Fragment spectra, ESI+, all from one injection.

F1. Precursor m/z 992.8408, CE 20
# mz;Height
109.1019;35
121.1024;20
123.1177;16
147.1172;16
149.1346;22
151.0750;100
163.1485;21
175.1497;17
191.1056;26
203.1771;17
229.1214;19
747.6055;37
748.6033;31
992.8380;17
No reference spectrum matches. Formula: undetermined. Low-mass fragments fit 163.1485 C12H19+, 147.1172 C11H15+, 123.1177 C9H15+, 109.1019 C8H13+. It comes off at 9.3 min.

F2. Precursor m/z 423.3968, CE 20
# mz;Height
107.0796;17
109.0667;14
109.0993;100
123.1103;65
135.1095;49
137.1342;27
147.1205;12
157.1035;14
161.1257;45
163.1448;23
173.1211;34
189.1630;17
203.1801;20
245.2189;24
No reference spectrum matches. Formula: undetermined. It comes off at 9.3 min.

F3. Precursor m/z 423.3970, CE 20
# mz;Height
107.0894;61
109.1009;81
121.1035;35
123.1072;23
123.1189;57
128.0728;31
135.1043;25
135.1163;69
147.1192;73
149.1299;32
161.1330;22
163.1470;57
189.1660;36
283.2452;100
Tentative composition C31H51+. A better scan would help confirm this. Much of the strong signal is not assigned to this ion. It comes off at 9.3 min.

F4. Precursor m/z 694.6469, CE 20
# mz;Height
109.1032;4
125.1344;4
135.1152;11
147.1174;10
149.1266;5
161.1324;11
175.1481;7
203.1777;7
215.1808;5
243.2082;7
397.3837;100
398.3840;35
[M+NH4]+ of C47H80O2; a weak lead is SE 29:1/18:2, CCCCCC=CCC=CCCCCCCCC(=O)OC1CCC2(C)C(=CCC3C2CCC2(C)C(C(C)CCC(CC)C(C)C)CCC32)C1 or something close to it. It comes off at 9.4 min.
Peak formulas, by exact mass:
397.3837 = C29H49+
203.1777 = C15H23+
175.1481 = C13H19+
161.1324 = C12H17+
147.1174 = C11H15+
Structure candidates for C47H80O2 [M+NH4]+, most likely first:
SE 29:1/18:2, CCCCCC=CCC=CCCCCCCCC(=O)OC1CCC2(C)C(=CCC3C2CCC2(C)C(C(C)CCC(CC)C(C)C)CCC32)C1 0.51
something else 0.49

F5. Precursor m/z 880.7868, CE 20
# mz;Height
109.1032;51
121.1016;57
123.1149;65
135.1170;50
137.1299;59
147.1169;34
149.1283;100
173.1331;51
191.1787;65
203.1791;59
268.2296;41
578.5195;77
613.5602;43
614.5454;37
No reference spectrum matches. Formula: undetermined. Low-mass fragments fit 173.1331 C13H17+, 147.1169 C11H15+, 135.1170 C10H15+. It comes off at 9.3 min.

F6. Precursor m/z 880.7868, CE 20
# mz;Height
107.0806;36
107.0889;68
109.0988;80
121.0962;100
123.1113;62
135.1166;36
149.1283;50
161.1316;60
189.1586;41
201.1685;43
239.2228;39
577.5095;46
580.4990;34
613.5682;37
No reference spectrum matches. Formula: undetermined. Low-mass fragments fit 135.1166 C10H15+, 107.0806 C3H11N2O2+. It comes off at 9.4 min.

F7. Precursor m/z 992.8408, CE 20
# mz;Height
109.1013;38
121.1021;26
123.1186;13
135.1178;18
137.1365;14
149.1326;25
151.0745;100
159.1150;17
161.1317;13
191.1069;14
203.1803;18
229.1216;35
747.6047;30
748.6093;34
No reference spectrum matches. Formula: undetermined. Low-mass fragments fit 161.1317 C12H17+, 149.1326 C11H17+, 135.1178 C10H15+, 109.1013 C8H13+. It comes off at 9.3 min.

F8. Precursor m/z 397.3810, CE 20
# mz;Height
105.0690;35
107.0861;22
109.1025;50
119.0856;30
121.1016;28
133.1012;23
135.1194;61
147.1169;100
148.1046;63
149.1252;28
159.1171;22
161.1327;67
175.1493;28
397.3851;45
Tentative composition C29H49+. Possibly formed in the source. It comes off at 9.3 min.
Peak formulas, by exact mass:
397.3851 = C29H49+ (precursor)
161.1327 = C12H17+
159.1171 = C12H15+
147.1169 = C11H15+
133.1012 = C10H13+
119.0856 = C9H11+
107.0861 = C8H11+
105.0690 = C8H9+

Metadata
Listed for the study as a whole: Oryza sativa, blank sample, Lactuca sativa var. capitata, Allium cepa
Acquired on: Waters Xevo G2 Q-Tof
Sample: organism: Glehnia littoralis; tissue: leaf, stem
Title: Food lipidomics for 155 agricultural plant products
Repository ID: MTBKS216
